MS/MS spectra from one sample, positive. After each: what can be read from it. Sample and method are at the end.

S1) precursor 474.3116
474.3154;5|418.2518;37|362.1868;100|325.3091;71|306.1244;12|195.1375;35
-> Losses from the precursor: C4H8 to 418.2518. Ranked ion formulas (unconfirmed): C28H45NO3P+ (94% of fragment height). RT 1802 s.

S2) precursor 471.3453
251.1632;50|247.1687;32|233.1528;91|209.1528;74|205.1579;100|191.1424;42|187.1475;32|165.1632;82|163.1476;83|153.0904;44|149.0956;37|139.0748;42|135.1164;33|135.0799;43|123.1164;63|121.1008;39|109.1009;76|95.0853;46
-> Likely formula C30H46O4 ([M+H]+, ion C30H47O4+). Confidence 0.81. RT 1868 s.
Annotated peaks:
251.1632 C15H23O3+
247.1687 C16H23O2+
233.1528 C15H21O2+
209.1528 C13H21O2+
205.1579 C14H21O+
191.1424 C13H19O+
187.1475 C14H19+
165.1632 C12H21+
163.1476 C12H19+
153.0904 C9H13O2+
149.0956 C10H13O+
139.0748 C8H11O2+
135.1164 C10H15+
135.0799 C9H11O+
123.1164 C9H15+
121.1008 C9H13+
109.1009 C8H13+
95.0853 C7H11+

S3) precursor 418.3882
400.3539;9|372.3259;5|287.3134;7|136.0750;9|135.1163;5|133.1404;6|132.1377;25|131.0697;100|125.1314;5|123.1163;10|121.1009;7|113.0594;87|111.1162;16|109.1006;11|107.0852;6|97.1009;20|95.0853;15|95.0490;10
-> Ranked ion formulas (unconfirmed): C24H52NO4+ (87% of fragment height). Assuming C24H52NO4+: assigned ions: 135.1163 C10H15+, 131.0697 C6H11O3+, 125.1314 C9H17+, 123.1163 C9H15+, 121.1009 C9H13+, 113.0594 C6H9O2+, 111.1162 C8H15+, 109.1006 C8H13+, 107.0852 C8H11+, 97.1009 C7H13+, 95.0853 C7H11+, 95.0490 C6H7O+. RT 1844 s.

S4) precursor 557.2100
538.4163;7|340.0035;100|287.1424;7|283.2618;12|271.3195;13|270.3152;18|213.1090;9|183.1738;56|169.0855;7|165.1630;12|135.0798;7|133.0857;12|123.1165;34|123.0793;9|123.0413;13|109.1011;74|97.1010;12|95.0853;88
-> Fragments with one fitting formula: 165.1630 C12H21+, 123.1165 C9H15+, 109.1011 C8H13+, 97.1010 C7H13+, 95.0853 C7H11+. RT 1889 s.

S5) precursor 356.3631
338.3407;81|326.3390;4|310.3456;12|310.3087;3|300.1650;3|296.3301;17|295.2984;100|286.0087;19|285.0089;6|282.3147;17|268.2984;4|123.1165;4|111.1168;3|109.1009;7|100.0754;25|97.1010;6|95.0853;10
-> Fragments with one fitting formula: 109.1009 C8H13+, 97.1010 C7H13+, 95.0853 C7H11+. RT 1833 s.

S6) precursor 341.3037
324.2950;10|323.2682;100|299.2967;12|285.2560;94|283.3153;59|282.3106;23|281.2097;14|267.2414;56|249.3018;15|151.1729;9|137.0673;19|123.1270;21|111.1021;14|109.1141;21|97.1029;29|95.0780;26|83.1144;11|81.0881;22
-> Ion formula probably C21H41O3+. Much of the strong signal is not assigned to this ion. RT 1891 s.

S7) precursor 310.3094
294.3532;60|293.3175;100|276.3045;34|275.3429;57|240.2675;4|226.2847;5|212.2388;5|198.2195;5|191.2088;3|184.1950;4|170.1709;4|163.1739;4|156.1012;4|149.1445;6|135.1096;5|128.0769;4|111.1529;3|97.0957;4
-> Ion formula probably C20H40NO+. Much of the strong signal is not assigned to this ion. RT 1803 s.

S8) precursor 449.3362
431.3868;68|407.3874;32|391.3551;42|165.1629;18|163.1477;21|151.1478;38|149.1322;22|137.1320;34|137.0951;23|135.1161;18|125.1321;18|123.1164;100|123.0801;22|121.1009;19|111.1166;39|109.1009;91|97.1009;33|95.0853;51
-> Fragments with one fitting formula: 165.1629 C12H21+, 163.1477 C12H19+, 151.1478 C11H19+, 149.1322 C11H17+, 137.1320 C10H17+, 135.1161 C10H15+, 125.1321 C9H17+, 123.1164 C9H15+, 121.1009 C9H13+, 111.1166 C8H15+, 109.1009 C8H13+, 97.1009 C7H13+, 95.0853 C7H11+. RT 1906 s.

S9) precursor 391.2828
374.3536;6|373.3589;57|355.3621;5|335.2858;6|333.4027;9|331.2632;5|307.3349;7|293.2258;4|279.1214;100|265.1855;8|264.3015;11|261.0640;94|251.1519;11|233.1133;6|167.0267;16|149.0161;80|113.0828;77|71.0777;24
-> Ion formula probably C24H39O4+. Much of the strong signal is not assigned to this ion. RT 1856 s.

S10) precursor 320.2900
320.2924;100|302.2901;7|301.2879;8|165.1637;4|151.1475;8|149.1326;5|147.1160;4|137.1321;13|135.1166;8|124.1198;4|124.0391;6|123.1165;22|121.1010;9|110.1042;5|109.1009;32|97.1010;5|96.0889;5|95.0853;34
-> Fragments with one fitting formula: 109.1009 C8H13+, 97.1010 C7H13+, 95.0853 C7H11+. RT 1914 s.

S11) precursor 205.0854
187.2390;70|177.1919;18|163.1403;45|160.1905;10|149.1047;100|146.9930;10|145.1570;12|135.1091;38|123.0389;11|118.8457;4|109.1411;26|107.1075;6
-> The ion is C12H13O3+. A better scan would help confirm this. Much of the strong signal is not assigned to this ion. RT 1797 s.

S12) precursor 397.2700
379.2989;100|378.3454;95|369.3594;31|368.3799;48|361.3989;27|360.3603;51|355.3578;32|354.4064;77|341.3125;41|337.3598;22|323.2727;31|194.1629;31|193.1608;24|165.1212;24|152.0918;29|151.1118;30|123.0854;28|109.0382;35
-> Fragments with one fitting formula: 151.1118 C10H15O+. RT 1840 s.

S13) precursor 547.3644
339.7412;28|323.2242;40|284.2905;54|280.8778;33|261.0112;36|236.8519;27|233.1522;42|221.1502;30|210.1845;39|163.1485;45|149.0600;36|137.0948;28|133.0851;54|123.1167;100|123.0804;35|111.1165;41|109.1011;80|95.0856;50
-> Fragments with one fitting formula: 163.1485 C12H19+, 123.1167 C9H15+, 111.1165 C8H15+, 109.1011 C8H13+, 95.0856 C7H11+. RT 1865 s.

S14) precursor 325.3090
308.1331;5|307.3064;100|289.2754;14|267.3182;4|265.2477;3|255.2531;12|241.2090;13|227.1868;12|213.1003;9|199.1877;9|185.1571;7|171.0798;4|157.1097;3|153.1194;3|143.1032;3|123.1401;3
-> The ion is C21H41O2+. A better scan would help confirm this. Much of the strong signal is not assigned to this ion. RT 1839 s.

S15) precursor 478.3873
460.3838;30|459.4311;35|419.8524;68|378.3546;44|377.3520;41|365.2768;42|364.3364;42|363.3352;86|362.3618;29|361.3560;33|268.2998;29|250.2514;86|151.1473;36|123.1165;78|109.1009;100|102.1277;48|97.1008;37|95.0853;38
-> The ion is C29H52NO4+. A better scan would help confirm this. RT 1918 s.

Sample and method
Sample origin: Homo sapiens
Instrument: LTQ Orbitrap Velos
Study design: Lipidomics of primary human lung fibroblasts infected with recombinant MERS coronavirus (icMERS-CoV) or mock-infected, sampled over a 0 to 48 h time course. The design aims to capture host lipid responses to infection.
Treatment: mock infection (control)
Method: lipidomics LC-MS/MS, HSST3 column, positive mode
Time: 36 h
Material: primary lung fibroblasts
Data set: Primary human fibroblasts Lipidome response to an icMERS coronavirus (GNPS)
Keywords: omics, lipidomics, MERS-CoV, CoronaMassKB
